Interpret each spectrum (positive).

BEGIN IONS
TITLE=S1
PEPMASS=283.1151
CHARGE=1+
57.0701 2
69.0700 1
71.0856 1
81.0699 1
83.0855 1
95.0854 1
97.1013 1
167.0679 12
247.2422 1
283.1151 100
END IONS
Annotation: Ion formula probably C12H20NaO6+. Confidence 0.74. RT = 3.6 min.
Peak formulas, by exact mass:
  m/z 57.0701 C4H9+
  m/z 69.0700 C5H9+
  m/z 71.0856 C5H11+
  m/z 81.0699 C6H9+
  m/z 83.0855 C6H11+
  m/z 95.0854 C7H11+ (loss of C5H9NaO6)
  m/z 97.1013 C7H13+ (loss of C5H7NaO6)
  m/z 167.0679 C7H12NaO3+ (loss of C5H8O3)
  m/z 283.1151 C12H20NaO6+ precursor

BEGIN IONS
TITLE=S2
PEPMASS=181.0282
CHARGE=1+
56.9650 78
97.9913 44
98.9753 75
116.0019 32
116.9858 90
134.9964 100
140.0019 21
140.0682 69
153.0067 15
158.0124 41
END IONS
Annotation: No confident formula. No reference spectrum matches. RT = 4.5 min

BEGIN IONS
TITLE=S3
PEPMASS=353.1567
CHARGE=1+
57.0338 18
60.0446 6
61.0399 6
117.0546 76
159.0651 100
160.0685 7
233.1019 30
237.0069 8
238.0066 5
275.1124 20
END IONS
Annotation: By mass alone: 159.0651 C7H11O4+, 117.0546 C5H9O3+, 60.0446 C2H6NO+, 57.0338 C3H5O+. Ranked ion formulas (unconfirmed): C16H26NaO7+ (64% of fragment height). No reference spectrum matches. RT = 3.4 min

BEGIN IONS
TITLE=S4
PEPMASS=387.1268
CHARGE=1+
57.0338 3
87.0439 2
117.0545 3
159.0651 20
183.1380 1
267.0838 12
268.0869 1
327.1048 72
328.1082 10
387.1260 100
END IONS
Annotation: Mass differences fit C2H4O2 to 327.1048. By mass alone: 159.0651 C7H11O4+. Ranked ion formulas (unconfirmed): C15H24NaO10+ (85% of fragment height). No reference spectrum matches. RT = 4.7 min

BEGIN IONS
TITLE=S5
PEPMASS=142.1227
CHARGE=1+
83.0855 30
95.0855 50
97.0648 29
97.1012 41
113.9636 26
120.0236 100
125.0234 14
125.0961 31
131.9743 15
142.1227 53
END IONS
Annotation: Ion C8H16NO+, likely [M+H]+ of C8H15NO; structure open. Confidence 0.73. RT = 3.2 min.
Peak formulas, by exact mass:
  m/z 83.0855 C6H11+ (loss of C2H5NO)
  m/z 95.0855 C7H11+ (loss of CH5NO)
  m/z 97.0648 C6H9O+ (loss of C2H7N)
  m/z 97.1012 C7H13+ (loss of CH3NO)
  m/z 125.0961 C8H13O+ (loss of NH3)
  m/z 142.1227 C8H16NO+ precursor

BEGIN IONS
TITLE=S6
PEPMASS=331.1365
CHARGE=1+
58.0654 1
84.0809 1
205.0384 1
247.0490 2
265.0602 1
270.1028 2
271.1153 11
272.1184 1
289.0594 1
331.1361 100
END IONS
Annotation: Mass differences fit C2H4O2 to 271.1153. By mass alone: 84.0809 C5H10N+, 58.0654 C3H8N+. No confident formula. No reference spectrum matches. RT = 3.3 min

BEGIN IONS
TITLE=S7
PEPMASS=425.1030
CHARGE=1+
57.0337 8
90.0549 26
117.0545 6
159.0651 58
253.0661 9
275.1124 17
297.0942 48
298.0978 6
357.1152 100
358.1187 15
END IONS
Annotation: By mass alone: 159.0651 C7H11O4+, 117.0545 C5H9O3+, 90.0549 C3H8NO2+, 57.0337 C3H5O+. No confident formula. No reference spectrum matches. RT = 4.5 min

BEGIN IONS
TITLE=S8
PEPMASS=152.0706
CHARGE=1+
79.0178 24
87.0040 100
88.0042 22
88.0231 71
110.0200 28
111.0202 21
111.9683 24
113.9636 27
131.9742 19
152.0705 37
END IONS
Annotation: The ion is C8H10NO2+. Some main peaks are unassigned, so the spectrum may be mixed. RT = 2.9 min

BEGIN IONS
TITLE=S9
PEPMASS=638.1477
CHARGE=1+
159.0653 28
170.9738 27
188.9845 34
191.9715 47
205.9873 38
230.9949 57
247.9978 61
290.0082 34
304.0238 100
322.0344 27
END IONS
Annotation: By mass alone: 159.0653 C7H11O4+. No confident formula. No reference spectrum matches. RT = 3.4 min

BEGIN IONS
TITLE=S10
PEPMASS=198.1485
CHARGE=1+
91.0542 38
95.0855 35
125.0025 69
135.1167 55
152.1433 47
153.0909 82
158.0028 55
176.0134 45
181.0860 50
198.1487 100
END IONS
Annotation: Ion formula probably C11H20NO2+. Confidence 0.72. RT = 4.1 min.
Peak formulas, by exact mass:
  m/z 91.0542 C7H7+ (loss of C4H13NO2)
  m/z 95.0855 C7H11+ (loss of C4H9NO2)
  m/z 135.1167 C10H15+ (loss of CH5NO2)
  m/z 152.1433 C10H18N+ (loss of CH2O2)
  m/z 153.0909 C9H13O2+ (loss of C2H7N)
  m/z 198.1487 C11H20NO2+ precursor

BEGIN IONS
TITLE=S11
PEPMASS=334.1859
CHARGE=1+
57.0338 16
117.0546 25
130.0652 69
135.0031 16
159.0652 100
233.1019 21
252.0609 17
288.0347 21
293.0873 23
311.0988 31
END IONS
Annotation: By mass alone: 159.0652 C7H11O4+, 130.0652 C9H8N+, 117.0546 C5H9O3+, 57.0338 C3H5O+. Commonly read as 130.0652 (indole methylene), though other structures fit. No confident formula. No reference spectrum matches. RT = 4.3 min

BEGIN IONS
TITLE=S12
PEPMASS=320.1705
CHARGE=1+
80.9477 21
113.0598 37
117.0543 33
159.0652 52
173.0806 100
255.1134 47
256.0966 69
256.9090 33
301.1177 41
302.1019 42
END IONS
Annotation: Ion formula probably C14H26NO7+. This spectrum alone may not be enough to confirm it. Confidence 0.58. RT = 4.0 min.
Peak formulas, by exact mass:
  m/z 113.0598 C6H9O2+
  m/z 117.0543 C5H9O3+
  m/z 159.0652 C7H11O4+ (loss of C7H15NO3)
  m/z 173.0806 C8H13O4+ (loss of C6H13NO3)

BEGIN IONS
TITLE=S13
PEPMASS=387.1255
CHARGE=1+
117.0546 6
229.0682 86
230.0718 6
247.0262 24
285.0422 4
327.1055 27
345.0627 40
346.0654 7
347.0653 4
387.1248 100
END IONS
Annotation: Mass differences fit C2H4O2 to 327.1055. By mass alone: 117.0546 C5H9O3+. No confident formula. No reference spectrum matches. RT = 3.9 min

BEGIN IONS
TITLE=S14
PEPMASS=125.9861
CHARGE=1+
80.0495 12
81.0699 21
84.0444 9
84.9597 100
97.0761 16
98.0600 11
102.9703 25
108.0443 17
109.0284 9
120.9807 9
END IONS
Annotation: Reads as calcium adduct ion (CaC3H4NO2+). Confidence 0.65. RT = 2.7 min

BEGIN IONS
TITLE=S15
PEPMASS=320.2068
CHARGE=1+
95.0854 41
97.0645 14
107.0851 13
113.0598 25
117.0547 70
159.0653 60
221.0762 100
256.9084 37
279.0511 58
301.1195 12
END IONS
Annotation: The ion is C15H30NO6+. Another ion of the same compound would help confirm this. Confidence 0.90. RT = 4.0 min.
Peak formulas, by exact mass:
  m/z 95.0854 C7H11+
  m/z 97.0645 C6H9O+
  m/z 107.0851 C8H11+
  m/z 113.0598 C6H9O2+
  m/z 117.0547 C5H9O3+
  m/z 159.0653 C7H11O4+ (loss of C8H19NO2)

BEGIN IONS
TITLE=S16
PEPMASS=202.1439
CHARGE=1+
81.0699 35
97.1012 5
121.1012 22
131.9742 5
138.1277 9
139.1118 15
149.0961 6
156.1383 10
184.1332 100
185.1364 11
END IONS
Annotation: Tentatively 10-amino-10-oxodecanoic acid, NC(=O)CCCCCCCCC(=O)O (C10H19NO3, [M+H]+). Class: Fatty Acyls. Confidence 0.59. RT = 3.7 min.
Possible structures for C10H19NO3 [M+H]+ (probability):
  10-amino-10-oxodecanoic acid, NC(=O)CCCCCCCCC(=O)O 59%
  8-amino-3,6-dimethyl-8-oxooctanoic acid, CC(CCC(C)CC(=O)O)CC(N)=O 8%
  none of these 33%
Peak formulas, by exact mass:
  m/z 81.0699 C6H9+ (loss of C4H11NO3)
  m/z 97.1012 C7H13+ (loss of C3H7NO3)
  m/z 121.1012 C9H13+ (loss of CH7NO3)
  m/z 138.1277 C9H16N+ (loss of CH2O2 + H2O)
  m/z 139.1118 C9H15O+ (loss of CH5NO2)
  m/z 149.0961 C10H13O+ (loss of 2 H2O + NH3)
  m/z 156.1383 C9H18NO+ (loss of CH2O2)
  m/z 184.1332 C10H18NO2+ (loss of H2O)

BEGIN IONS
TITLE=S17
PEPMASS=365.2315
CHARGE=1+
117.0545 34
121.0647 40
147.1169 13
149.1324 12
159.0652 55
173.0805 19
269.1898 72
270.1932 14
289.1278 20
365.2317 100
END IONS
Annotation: Ion formula probably C21H33O5+. Confidence 0.70. RT = 4.1 min.
Possible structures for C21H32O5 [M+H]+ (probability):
  20alpha-Dihydrocortisol, CC12CCC(=O)C=C1CCC1C2C(O)CC2(C)C1CCC2(O)C(O)CO 46%
  CC12C(=CC(=O)CC1O)CCC1C2CCC2(C)C1CCC2(O)C(O)CO 5%
  none of these 49%
Peak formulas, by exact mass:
  m/z 117.0545 C5H9O3+
  m/z 121.0647 C8H9O+
  m/z 147.1169 C11H15+
  m/z 149.1324 C11H17+
  m/z 159.0652 C7H11O4+
  m/z 173.0805 C8H13O4+ (loss of C13H20O)
  m/z 269.1898 C19H25O+ (loss of C2H8O4)
  m/z 365.2317 C21H33O5+ precursor

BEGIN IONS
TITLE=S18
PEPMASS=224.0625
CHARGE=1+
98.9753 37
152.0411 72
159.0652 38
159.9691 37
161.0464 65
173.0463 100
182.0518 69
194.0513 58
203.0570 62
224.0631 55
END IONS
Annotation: Mass differences fit CH2O to 194.0513, C2H2O to 182.0518. By mass alone: 159.0652 C7H11O4+. No confident formula. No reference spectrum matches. RT = 4.1 min

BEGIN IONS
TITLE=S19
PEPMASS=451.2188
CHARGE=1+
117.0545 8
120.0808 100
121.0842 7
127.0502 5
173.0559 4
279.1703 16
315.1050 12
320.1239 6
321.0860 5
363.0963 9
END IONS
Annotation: Ion C21H31N4O7+, likely [M+H]+ of C21H30N4O7; structure open. Confidence 0.78. RT = 3.5 min.
Peak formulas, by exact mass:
  m/z 117.0545 C5H9O3+
  m/z 120.0808 C8H10N+
  m/z 127.0502 C5H7N2O2+
  m/z 173.0559 C6H9N2O4+
  m/z 279.1703 C15H23N2O3+ (loss of C6H8N2O4)
  m/z 315.1050 C12H17N3O7+•
  m/z 320.1239 C15H18N3O5+ (loss of C6H13NO2)

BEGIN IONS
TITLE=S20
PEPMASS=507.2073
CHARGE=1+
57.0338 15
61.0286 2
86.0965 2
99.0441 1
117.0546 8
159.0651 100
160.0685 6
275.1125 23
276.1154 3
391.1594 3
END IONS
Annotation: Ion formula probably C22H35O13+. Confidence 0.55. RT = 4.6 min.
Peak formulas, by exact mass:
  m/z 57.0338 C3H5O+
  m/z 117.0546 C5H9O3+
  m/z 159.0651 C7H11O4+
  m/z 275.1125 C12H19O7+

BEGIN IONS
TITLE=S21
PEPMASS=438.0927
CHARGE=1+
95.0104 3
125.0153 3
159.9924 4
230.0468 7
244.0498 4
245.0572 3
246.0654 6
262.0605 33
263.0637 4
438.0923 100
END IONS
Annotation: Ion C18H22ClNNaO8+, likely [M+Na]+ of C18H22ClNO8; structure open. Class: Organooxygen compounds. Another ion of the same compound would help confirm this. Confidence 0.88. RT = 4.0 min.
Peak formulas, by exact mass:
  m/z 95.0104 C3H4NaO2+
  m/z 125.0153 C7H6Cl+
  m/z 159.9924 C7H4ClNNa+
  m/z 230.0468 C12H12ClNaO+•
  m/z 244.0498 C12H12ClNNaO+ (loss of C6H10O7)
  m/z 246.0654 C12H14ClNNaO+ (loss of C6H8O7)
  m/z 262.0605 C12H14ClNNaO2+ (loss of C6H8O6)
  m/z 438.0923 C18H22ClNNaO8+ precursor

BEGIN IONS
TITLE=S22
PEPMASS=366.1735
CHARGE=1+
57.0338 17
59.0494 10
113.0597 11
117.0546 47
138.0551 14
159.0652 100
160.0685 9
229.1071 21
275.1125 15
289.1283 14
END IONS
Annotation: By mass alone: 159.0652 C7H11O4+, 138.0551 C7H8NO2+, 117.0546 C5H9O3+, 113.0597 C6H9O2+, 59.0494 C3H7O+, 57.0338 C3H5O+. Ranked ion formulas (unconfirmed): C13H29NNaO9+ (84% of fragment height). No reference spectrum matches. RT = 4.5 min

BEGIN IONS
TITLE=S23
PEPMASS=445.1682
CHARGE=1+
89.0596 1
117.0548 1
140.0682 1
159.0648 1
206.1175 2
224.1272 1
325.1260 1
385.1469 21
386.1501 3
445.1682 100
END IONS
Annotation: Mass differences fit C2H4O2 to 385.1469. By mass alone: 117.0548 C5H9O3+, 89.0596 C4H9O2+. No confident formula. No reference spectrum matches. RT = 3.9 min

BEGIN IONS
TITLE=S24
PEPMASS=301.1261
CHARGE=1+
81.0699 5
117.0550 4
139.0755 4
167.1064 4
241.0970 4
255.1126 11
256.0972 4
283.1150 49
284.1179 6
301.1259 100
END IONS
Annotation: Mass differences fit H2O to 283.1150. Ranked ion formulas (unconfirmed): C12H22NaO7+ (66% of fragment height). If right, neutral C12H22O7, [M+Na]+. If C12H22NaO7+: fragment formulas: 283.1150 C12H20NaO6+, 167.1064 C10H15O2+, 139.0755 C8H11O2+, 117.0550 C5H9O3+, 81.0699 C6H9+. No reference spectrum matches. RT = 3.7 min

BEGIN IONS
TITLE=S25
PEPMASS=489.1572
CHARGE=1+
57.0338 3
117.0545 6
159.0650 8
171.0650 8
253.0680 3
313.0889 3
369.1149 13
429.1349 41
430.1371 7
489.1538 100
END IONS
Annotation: By mass alone: 117.0545 C5H9O3+, 57.0338 C3H5O+. No confident formula. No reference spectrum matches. RT = 4.4 min

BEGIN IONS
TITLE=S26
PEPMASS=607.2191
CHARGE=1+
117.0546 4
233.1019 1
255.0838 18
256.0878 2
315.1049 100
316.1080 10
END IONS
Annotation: Ion C24H40NaO16+, likely [2M+Na]+ of C12H20O8; structure open. Another ion of the same compound would help confirm this. Confidence 0.90. RT = 3.5 min.
Peak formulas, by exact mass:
  m/z 255.0838 C10H16NaO6+
  m/z 315.1049 C12H20NaO8+

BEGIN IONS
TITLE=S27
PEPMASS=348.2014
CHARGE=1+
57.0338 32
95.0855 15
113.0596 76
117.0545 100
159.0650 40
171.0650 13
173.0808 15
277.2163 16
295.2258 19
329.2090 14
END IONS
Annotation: Ion formula probably C16H30NO7+. Confidence 0.70. RT = 4.6 min.
Peak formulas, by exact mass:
  m/z 57.0338 C3H5O+
  m/z 95.0855 C7H11+
  m/z 113.0596 C6H9O2+
  m/z 117.0545 C5H9O3+
  m/z 159.0650 C7H11O4+ (loss of C9H19NO3)
  m/z 171.0650 C8H11O4+ (loss of C8H19NO3)
  m/z 173.0808 C8H13O4+ (loss of C8H17NO3)

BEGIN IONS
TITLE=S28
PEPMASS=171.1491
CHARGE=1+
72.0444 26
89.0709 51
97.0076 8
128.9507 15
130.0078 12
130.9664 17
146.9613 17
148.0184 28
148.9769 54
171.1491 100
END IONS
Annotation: Ion formula probably C9H19N2O+. RT = 3.4 min

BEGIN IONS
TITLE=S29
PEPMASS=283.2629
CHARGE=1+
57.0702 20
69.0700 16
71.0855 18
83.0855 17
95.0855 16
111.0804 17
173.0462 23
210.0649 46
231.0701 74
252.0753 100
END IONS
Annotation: The ion is C18H35O2+. This scan alone may not settle the call. Some main peaks are unassigned, so the spectrum may be mixed. RT = 4.6 min

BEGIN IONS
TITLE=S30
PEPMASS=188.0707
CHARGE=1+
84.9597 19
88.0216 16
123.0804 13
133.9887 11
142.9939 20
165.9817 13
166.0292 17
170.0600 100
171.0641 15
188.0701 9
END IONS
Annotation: The ion is C11H10NO2+. Some main peaks are unassigned, so the spectrum may be mixed. RT = 4.2 min

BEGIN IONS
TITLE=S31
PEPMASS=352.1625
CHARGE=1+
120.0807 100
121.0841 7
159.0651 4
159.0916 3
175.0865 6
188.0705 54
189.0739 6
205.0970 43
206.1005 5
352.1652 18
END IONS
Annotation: By mass alone: 120.0807 C8H10N+. Commonly read as 120.0807 (phenylalanine immonium), though other structures fit. Ranked ion formulas (unconfirmed): C18H23N3NaO3+ (85% of fragment height). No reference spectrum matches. RT = 3.5 min

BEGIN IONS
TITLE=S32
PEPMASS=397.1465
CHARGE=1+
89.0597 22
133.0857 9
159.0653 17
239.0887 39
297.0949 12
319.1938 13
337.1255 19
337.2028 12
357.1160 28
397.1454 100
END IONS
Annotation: Mass differences fit C2H4O2 to 337.1255. By mass alone: 159.0653 C7H11O4+, 133.0857 C6H13O3+, 89.0597 C4H9O2+. Commonly read as 133.0857 (polyethylene glycol unit), 89.0597 (polyethylene glycol unit), though other structures fit. No confident formula. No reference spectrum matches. RT = 4.7 min

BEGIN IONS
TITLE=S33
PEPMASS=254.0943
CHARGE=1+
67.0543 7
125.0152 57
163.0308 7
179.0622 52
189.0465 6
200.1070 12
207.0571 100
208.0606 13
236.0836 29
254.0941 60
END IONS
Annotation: Tentatively 2-(2-chlorophenyl)-2-[hydroxy(methyl)amino]cyclohexan-1-one, CN(O)C1(c2ccccc2Cl)CCCCC1=O (C13H16ClNO2, [M+H]+). Confidence 0.55. RT = 4.1 min.
Possible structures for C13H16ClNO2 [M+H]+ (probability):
  2-(2-chlorophenyl)-2-[hydroxy(methyl)amino]cyclohexan-1-one, CN(O)C1(c2ccccc2Cl)CCCCC1=O 55%
  Cyclohexanone, 2-(2-chlorophenyl)-6-hydroxy-2-(methylamino), CNC1(c2ccccc2Cl)CCCC(O)C1=O 14%
  none of these 31%
Peak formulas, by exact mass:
  m/z 67.0543 C5H7+ (loss of C8H10ClNO2)
  m/z 125.0152 C7H6Cl+ (loss of C6H11NO2)
  m/z 163.0308 C10H8Cl+ (loss of C3H9NO2)
  m/z 179.0622 C11H12Cl+ (loss of C2H5NO2)
  m/z 189.0465 C12H10Cl+ (loss of CH7NO2)
  m/z 200.1070 C13H14NO+ (loss of H3ClO)
  m/z 207.0571 C12H12ClO+ (loss of CH5NO)
  m/z 236.0836 C13H15ClNO+ (loss of H2O)
  m/z 254.0941 C13H17ClNO2+ precursor

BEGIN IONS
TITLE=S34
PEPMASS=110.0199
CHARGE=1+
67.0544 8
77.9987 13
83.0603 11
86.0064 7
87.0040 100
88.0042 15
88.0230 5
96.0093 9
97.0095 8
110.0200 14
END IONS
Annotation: No confident formula. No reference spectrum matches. RT = 4.5 min

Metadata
Organism: Baboon
Acquired on: Q Exactive
Preparation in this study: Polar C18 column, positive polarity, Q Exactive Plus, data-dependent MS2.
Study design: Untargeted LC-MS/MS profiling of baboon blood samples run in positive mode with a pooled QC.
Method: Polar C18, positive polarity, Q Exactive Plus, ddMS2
Material: blood
Title: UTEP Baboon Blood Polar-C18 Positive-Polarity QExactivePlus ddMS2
